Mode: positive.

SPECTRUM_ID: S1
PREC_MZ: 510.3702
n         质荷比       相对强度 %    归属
1         135.1208  4.2
2         142.0272  100.0     C2H9NO4P+
3         147.1180  7.0       C11H15+
4         161.1330  6.8       C12H17+
5         341.3049  17.0
6         369.3525  34.5      C27H45+
7         370.3574  14.3
8         374.2594  6.7
9         510.3698  4.8       precursor
Result: [M+H]+ of C29H52NO4P; probably CC(C)CCCC(C)C1CCC2C3CC=C4CC(OP(=O)(O)OCCN)CCC4(C)C3CCC12C or a near isomer. (p = 0.74). Observed at 557 s.
Ranked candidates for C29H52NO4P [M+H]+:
- CC(C)CCCC(C)C1CCC2C3CC=C4CC(OP(=O)(O)OCCN)CCC4(C)C3CCC12C: 34%
- none of these: 66%

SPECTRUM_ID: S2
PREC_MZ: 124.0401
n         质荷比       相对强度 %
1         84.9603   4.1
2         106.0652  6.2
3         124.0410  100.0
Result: Tentative composition C6H6NO2+. This scan alone may not settle the call. Observed at 558 s.

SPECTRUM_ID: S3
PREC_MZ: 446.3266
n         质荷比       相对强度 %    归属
1         119.0490  8.0       C8H7O+
2         136.0770  65.3      C8H10NO+
3         137.0738  8.1
4         146.9747  6.9
5         147.0423  5.9
6         165.0555  32.7      C9H9O3+
7         182.0816  100.0     C9H12NO3+
8         182.9477  4.6
9         183.0427  8.8
10        183.0849  13.7
11        249.0611  4.0
12        338.2236  4.5
13        377.2636  17.8
14        379.2796  4.1
15        385.2432  4.8
16        428.3148  5.7
17        443.3284  9.7
18        444.3407  4.8
19        446.3265  65.3      precursor
Result: The ion is C27H44NO4+. Class: Carboxylic acids and derivatives. This scan alone may not settle the call. (p = 0.98). Observed at 562 s.

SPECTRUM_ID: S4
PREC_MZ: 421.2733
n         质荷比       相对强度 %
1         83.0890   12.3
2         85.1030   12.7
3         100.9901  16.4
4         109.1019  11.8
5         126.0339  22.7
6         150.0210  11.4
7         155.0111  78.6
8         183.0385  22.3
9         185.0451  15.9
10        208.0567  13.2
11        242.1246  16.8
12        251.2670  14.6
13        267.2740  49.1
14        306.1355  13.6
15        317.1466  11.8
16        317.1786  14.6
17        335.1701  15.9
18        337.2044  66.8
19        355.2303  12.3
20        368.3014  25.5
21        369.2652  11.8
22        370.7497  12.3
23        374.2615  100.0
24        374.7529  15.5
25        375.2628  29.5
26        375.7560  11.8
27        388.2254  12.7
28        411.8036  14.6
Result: Tentative composition C21H42O6P+. This scan alone may not settle the call. Some main peaks are unassigned, so the spectrum may be mixed. Observed at 565 s.

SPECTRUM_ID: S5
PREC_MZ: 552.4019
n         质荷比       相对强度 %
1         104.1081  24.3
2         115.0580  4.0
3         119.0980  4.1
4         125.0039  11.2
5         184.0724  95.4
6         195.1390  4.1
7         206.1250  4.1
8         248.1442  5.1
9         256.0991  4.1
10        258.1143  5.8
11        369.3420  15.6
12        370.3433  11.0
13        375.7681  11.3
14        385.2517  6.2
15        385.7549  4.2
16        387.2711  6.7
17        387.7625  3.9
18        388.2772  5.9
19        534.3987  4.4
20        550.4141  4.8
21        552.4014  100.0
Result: The ion is C28H59NO7P+. Observed at 568 s.

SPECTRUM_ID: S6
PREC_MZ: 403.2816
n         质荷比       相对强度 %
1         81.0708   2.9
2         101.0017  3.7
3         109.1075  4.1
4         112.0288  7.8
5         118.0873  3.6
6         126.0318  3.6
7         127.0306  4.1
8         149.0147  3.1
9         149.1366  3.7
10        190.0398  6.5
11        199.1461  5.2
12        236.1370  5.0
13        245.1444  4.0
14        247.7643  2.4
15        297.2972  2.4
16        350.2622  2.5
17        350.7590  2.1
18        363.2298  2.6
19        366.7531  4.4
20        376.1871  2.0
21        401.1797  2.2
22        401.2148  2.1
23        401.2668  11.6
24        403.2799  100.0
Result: Low-mass fragments fit 118.0873 C5H12NO2+, 81.0708 C6H9+. Formula: undetermined. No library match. Observed at 570 s.

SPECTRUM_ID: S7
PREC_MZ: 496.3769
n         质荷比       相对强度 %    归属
1         98.9837   3.0       H4O4P+
2         116.9949  2.3
3         125.0056  2.5
4         128.0749  2.5
5         142.0243  4.1
6         170.0534  2.3
7         173.0243  2.1
8         173.0990  2.9
9         184.0764  4.5
10        250.0601  2.5
11        299.1484  2.4
12        309.6647  2.5
13        322.3464  10.3      C22H44N+
14        355.3553  2.3
15        355.7550  3.1
16        435.3256  2.5       C23H48O5P+ loss of C2H7NO
17        442.8600  3.0
18        453.2325  2.5
19        453.3350  33.9      C23H50O6P+ loss of C2H5N
20        454.3494  4.6
21        466.2385  2.3
22        472.2260  2.3
23        478.3658  18.2      C25H53NO5P+ loss of H2O
24        479.3745  5.1
25        480.3755  2.2
26        494.2376  2.5
27        494.3587  8.9
28        496.3754  100.0     precursor
Result: Tentative composition C25H55NO6P+. This scan alone may not settle the call. (p = 0.77). Observed at 576 s.

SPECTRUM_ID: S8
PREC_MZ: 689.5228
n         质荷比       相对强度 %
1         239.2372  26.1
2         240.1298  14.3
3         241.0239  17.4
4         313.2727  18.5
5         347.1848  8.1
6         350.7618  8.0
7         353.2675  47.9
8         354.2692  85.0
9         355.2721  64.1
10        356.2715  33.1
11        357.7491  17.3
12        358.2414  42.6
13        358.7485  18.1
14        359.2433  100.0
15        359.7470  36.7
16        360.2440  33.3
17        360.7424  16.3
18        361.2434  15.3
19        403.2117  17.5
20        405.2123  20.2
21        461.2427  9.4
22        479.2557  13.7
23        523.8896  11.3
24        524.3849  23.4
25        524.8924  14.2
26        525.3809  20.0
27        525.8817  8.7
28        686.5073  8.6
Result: Formula: undetermined. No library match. Observed at 577 s.

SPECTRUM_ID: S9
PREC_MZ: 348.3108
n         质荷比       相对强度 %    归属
1         83.0871   10.3
2         85.1024   10.9      C6H13+
3         95.0870   12.5
4         109.0998  11.2
5         112.0321  29.0
6         113.1314  6.4
7         121.0294  5.7
8         131.0016  13.3
9         132.1191  5.5
10        149.0156  5.7
11        167.0228  7.4
12        175.0853  4.5
13        223.0498  27.8
14        231.1405  10.4
15        239.2379  85.9      C16H31O+
16        240.1471  4.4
17        240.2397  20.9
18        241.0572  5.3
19        257.2446  8.6
20        269.1067  5.2
21        297.1940  6.6
22        313.2102  24.6
23        313.2749  100.0     C19H37O3+ loss of H2O + NH3
24        314.2759  45.1
25        331.2163  58.8
26        331.2846  88.8      C19H39O4+ loss of NH3
27        332.2249  7.7
28        332.2863  18.1
Result: Tentatively the lipid MG 16:0 (C19H38O4, [M+NH4]+). This scan alone may not settle the call. (p = 0.52). Observed at 579 s.

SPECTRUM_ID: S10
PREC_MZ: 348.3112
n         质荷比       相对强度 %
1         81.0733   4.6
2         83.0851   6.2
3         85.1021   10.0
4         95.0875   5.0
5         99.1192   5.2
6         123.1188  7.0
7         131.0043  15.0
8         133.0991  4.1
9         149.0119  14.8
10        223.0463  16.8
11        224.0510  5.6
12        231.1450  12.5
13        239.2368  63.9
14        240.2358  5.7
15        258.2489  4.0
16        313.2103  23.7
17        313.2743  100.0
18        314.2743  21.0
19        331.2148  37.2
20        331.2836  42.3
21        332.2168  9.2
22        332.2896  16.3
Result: The ion is C19H42NO4+. This scan alone may not settle the call. Observed at 580 s.

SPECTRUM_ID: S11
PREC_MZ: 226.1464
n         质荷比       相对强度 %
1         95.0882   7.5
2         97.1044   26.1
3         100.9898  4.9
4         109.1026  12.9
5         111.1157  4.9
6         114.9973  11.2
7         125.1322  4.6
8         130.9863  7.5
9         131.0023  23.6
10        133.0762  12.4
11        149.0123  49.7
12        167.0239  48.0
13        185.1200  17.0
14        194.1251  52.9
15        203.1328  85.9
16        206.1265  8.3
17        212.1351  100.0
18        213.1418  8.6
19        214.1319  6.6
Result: Losses from the precursor: C5H7NO3 to 97.1044. Formula: undetermined. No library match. Observed at 581 s.

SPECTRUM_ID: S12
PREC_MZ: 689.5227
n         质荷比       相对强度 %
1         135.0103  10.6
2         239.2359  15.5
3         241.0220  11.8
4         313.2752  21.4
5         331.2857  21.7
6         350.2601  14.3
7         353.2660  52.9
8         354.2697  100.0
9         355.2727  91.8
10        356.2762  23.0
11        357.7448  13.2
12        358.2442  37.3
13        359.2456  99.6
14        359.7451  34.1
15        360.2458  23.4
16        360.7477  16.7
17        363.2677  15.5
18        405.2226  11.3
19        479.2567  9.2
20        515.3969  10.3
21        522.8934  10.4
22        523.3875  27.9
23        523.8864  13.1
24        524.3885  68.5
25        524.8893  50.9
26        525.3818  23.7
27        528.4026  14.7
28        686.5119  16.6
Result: Formula candidates: C37H74N2O7P+, score 0.17. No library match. Observed at 582 s.

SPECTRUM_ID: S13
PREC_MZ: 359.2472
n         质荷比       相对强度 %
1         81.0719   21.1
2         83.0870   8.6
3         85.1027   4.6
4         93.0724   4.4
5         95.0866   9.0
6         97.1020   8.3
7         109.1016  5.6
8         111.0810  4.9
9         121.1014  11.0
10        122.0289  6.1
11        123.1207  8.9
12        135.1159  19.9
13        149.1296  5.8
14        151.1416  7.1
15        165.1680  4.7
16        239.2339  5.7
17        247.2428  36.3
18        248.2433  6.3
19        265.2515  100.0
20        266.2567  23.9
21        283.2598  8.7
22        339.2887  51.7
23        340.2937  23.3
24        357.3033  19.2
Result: Low-mass fragments fit 121.1014 C9H13+, 109.1016 C8H13+, 97.1020 C7H13+, 95.0866 C7H11+. Formula: undetermined. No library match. Observed at 584 s.

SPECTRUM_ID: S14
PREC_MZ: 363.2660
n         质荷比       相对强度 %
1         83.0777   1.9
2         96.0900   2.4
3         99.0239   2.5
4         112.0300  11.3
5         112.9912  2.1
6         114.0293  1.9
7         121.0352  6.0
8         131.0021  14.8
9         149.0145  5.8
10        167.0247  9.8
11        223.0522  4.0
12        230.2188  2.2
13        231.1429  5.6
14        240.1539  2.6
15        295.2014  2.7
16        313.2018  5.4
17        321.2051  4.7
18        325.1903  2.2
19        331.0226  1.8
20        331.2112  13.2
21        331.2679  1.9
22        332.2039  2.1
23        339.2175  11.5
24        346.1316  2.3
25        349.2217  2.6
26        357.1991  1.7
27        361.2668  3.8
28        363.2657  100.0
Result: Formula: undetermined. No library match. Observed at 585 s.

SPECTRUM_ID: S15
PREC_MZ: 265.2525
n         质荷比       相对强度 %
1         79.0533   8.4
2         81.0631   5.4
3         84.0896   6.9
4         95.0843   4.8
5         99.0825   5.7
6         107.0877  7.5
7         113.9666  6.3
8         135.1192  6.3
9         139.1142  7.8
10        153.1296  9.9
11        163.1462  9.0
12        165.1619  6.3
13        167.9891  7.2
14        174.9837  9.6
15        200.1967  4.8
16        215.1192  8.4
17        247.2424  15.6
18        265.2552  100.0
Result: The ion is C18H33O+. Observed at 586 s.

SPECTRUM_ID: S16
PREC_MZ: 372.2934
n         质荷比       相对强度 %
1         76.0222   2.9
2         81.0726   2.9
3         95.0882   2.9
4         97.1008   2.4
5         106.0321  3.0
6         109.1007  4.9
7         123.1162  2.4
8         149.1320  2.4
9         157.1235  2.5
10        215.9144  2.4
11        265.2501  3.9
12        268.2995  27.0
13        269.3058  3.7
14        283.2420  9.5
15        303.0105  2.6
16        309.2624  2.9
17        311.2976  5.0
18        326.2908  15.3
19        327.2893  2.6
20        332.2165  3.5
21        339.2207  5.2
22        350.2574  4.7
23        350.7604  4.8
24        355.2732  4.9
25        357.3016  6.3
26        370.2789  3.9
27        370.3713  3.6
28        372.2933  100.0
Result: The ion is C21H42NO2S+. This scan alone may not settle the call. Observed at 591 s.

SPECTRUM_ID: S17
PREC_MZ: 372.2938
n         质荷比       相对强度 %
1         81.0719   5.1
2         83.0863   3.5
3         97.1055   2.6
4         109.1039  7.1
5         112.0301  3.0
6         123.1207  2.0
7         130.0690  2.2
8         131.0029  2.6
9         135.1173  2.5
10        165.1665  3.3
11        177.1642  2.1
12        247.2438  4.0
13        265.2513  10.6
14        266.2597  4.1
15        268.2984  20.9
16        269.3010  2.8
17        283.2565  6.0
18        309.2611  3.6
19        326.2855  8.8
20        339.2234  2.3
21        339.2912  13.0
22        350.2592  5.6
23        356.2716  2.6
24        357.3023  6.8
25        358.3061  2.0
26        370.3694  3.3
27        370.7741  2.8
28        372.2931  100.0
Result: Tentative composition C21H42NO2S+. This scan alone may not settle the call. Observed at 592 s.

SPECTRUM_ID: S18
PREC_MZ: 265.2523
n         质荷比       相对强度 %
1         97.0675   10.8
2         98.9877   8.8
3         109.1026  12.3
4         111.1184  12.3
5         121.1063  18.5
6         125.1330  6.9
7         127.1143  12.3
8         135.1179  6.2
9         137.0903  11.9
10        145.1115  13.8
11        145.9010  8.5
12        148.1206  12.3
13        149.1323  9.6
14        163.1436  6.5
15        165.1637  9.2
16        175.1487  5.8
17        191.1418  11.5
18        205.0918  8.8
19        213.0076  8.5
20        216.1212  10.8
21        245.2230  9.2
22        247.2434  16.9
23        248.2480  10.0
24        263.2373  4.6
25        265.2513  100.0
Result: Losses from the precursor: H2O to 247.2434. Low-mass fragments fit 165.1637 C12H21+, 149.1323 C11H17+, 135.1179 C10H15+, 125.1330 C9H17+. Formula: undetermined. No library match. Observed at 592 s.

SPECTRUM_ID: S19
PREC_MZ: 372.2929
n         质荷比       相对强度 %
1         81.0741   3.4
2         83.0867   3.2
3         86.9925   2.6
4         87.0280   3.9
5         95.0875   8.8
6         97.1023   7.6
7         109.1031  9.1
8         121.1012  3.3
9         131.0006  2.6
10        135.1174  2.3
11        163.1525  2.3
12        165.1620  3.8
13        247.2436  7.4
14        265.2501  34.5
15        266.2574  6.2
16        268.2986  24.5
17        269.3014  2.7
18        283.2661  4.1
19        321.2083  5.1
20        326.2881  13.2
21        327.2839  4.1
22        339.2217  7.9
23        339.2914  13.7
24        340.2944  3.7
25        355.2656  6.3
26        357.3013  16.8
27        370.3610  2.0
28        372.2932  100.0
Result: The ion is C21H42NO2S+. This scan alone may not settle the call. Observed at 594 s.

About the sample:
Source: Mus musculus
Mass spectrometer: maXis
This injection: treatment: high-fat diet; genotype: Cd8a knockout; material: feces; health: SI, NASH, obese, CD8KO; extract: ethanol-water (9:1); method: reverse phase C18, ESI positive, maXis Impact HD; time: 11 months; antibiotics: none; strain: C57Bl/6
Title: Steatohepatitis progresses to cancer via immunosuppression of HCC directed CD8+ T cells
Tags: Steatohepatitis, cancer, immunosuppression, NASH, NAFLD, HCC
